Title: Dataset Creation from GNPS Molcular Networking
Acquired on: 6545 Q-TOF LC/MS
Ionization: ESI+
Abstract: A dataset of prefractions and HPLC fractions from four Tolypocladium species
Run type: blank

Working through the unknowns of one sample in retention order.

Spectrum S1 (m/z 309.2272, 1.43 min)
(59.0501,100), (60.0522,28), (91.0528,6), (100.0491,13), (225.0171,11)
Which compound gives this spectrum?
Ion formula C15H33O6+; adduct and structure open. A better scan would help confirm this.

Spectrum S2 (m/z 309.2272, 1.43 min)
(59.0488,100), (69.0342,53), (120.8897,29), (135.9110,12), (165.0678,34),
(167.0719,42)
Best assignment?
Tentatively PPG (5), CC(O)COC(C)COC(C)COC(C)COC(C)CO (C15H32O6, [M+H]+). (p = 0.51).
Ranked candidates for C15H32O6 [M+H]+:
- PPG (5), CC(O)COC(C)COC(C)COC(C)COC(C)CO 51%
- other 49%

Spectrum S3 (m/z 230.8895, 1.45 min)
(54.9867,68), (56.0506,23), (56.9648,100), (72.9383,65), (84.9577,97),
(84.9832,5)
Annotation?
Likely inorganic or metal-containing ion. (p = 0.80)

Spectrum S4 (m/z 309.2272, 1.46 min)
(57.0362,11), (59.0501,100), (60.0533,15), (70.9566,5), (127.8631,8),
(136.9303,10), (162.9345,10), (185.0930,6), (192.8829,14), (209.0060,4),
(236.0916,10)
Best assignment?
Ion formula probably C15H33O6+.

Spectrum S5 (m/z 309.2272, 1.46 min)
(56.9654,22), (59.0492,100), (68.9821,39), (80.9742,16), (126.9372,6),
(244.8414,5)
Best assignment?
Tentatively PPG (5), CC(O)COC(C)COC(C)COC(C)COC(C)CO (C15H32O6, [M+H]+). (p = 0.65).
Ranked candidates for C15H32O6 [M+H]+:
- PPG (5), CC(O)COC(C)COC(C)COC(C)COC(C)CO 65%
- other 35%

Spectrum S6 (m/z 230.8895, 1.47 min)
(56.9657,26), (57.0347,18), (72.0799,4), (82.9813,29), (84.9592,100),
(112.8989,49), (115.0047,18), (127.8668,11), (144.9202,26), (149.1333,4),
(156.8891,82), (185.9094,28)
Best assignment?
Likely inorganic or metal-containing ion. (p = 0.80)

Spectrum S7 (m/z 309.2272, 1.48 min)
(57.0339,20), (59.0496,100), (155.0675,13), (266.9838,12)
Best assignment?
Likely PPG (5), CC(O)COC(C)COC(C)COC(C)COC(C)CO (C15H32O6, [M+H]+). (p = 0.71).
Ranked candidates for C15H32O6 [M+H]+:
- PPG (5), CC(O)COC(C)COC(C)COC(C)COC(C)CO 71%
- other 29%

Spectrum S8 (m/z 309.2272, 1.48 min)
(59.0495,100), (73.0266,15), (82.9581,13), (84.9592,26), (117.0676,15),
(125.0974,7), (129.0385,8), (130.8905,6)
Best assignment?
Likely PPG (5), CC(O)COC(C)COC(C)COC(C)COC(C)CO (C15H32O6, [M+H]+). (p = 0.71).
Ranked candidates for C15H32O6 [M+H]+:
- PPG (5), CC(O)COC(C)COC(C)COC(C)COC(C)CO 71%
- other 29%

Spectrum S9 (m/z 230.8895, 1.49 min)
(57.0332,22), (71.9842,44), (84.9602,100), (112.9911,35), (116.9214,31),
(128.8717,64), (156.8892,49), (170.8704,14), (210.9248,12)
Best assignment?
Likely inorganic or metal-containing ion. (p = 0.65)

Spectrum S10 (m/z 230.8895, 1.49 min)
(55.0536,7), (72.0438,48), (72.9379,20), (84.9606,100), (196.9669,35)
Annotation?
Likely inorganic or metal-containing ion. A better scan would help confirm this. (p = 0.78)

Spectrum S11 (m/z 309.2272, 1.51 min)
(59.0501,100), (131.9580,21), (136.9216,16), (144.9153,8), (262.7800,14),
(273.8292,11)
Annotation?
Ion C15H33O6+, likely [M+H]+ of C15H32O6; structure open. Likely class: Organooxygen compounds. A better scan would help confirm this. (p = 0.92).
Ranked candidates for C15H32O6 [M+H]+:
- PPG (5), CC(O)COC(C)COC(C)COC(C)COC(C)CO 26%
- CC(O)COCC(C)OC(C)COCC(C)OC(C)CO 7%
- CC(O)COC(C)COCC(C)OCC(C)OCC(C)O 3%
- OCCCOCCCOCCCOCCCOCCCO 3%
- other 61%

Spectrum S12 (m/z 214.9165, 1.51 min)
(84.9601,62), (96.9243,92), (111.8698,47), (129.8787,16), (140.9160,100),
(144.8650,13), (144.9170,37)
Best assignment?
Likely inorganic or metal-containing ion. (p = 0.80)

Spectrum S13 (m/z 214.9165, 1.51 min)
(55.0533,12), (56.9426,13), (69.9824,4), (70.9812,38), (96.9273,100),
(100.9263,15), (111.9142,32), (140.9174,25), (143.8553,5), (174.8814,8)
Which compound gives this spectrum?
Likely inorganic or metal-containing ion. (p = 0.65)

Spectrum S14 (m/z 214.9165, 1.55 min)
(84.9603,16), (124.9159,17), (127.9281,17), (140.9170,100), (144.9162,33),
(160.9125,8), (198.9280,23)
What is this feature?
Likely inorganic or metal-containing ion. (p = 0.80)

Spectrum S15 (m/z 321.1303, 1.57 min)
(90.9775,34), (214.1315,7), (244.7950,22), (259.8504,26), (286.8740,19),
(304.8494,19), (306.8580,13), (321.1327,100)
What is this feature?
Ion formula probably C15H22NaO6+. A better scan would help confirm this. Some main peaks are unassigned, so the spectrum may be mixed.

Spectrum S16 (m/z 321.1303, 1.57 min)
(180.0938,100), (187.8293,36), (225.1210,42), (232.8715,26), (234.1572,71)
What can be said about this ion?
Ion formula probably C15H22NaO6+. A better scan would help confirm this. Some main peaks are unassigned, so the spectrum may be mixed.

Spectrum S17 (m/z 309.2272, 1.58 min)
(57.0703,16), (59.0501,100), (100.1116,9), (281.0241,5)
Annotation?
Ion formula C15H33O6+; adduct and structure open. A better scan would help confirm this.

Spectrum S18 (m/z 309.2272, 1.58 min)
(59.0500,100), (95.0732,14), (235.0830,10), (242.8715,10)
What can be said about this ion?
Ion C15H33O6+, likely [M+H]+ of C15H32O6; structure open. Likely class: Organooxygen compounds. A better scan would help confirm this. (p = 0.90).
Ranked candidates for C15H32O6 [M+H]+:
- PPG (5), CC(O)COC(C)COC(C)COC(C)COC(C)CO 26%
- CC(O)COCC(C)OC(C)COCC(C)OC(C)CO 7%
- CC(O)COC(C)COCC(C)OCC(C)OCC(C)O 3%
- OCCCOCCCOCCCOCCCOCCCO 3%
- other 61%

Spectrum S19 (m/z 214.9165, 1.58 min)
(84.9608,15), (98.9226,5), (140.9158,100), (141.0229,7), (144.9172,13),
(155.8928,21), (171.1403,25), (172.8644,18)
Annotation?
Likely inorganic or metal-containing ion. (p = 0.65)

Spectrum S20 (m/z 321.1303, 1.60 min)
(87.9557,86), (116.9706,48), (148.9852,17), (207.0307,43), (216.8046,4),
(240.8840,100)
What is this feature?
Ion formula probably C15H22NaO6+. A better scan would help confirm this. Some main peaks are unassigned, so the spectrum may be mixed.

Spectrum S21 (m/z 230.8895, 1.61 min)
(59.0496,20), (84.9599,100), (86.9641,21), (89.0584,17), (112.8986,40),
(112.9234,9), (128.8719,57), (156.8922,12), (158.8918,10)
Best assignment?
Likely inorganic or metal-containing ion. (p = 0.80)

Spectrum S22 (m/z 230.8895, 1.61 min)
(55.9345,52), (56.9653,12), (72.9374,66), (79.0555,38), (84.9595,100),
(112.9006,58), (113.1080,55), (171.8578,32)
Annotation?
Likely inorganic or metal-containing ion. (p = 0.80)

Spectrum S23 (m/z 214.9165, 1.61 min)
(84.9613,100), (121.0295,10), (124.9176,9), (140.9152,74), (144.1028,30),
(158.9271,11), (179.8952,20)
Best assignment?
Likely inorganic or metal-containing ion. (p = 0.80)

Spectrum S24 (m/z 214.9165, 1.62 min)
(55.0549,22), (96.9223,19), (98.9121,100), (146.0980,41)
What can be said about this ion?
Likely inorganic or metal-containing ion. A better scan would help confirm this. (p = 0.78)

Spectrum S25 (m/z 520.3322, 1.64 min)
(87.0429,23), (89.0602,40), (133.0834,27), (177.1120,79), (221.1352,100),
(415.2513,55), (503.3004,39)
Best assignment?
Ion formula probably C22H50NO12+. A better scan would help confirm this.

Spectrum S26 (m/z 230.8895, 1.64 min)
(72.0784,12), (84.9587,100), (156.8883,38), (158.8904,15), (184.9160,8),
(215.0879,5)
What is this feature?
Likely inorganic or metal-containing ion. (p = 0.65)

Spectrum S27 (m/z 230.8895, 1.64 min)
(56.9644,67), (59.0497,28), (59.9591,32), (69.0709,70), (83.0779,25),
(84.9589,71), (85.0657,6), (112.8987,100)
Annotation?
Likely inorganic or metal-containing ion. A better scan would help confirm this. (p = 0.78)

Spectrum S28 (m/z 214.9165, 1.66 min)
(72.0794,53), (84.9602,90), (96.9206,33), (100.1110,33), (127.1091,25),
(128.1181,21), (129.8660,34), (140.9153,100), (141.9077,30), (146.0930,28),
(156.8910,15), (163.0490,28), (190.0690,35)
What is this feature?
Likely inorganic or metal-containing ion. A better scan would help confirm this. (p = 0.77)

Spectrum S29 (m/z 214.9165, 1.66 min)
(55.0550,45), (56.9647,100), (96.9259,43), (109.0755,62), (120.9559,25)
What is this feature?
Likely inorganic or metal-containing ion. A better scan would help confirm this. (p = 0.71)
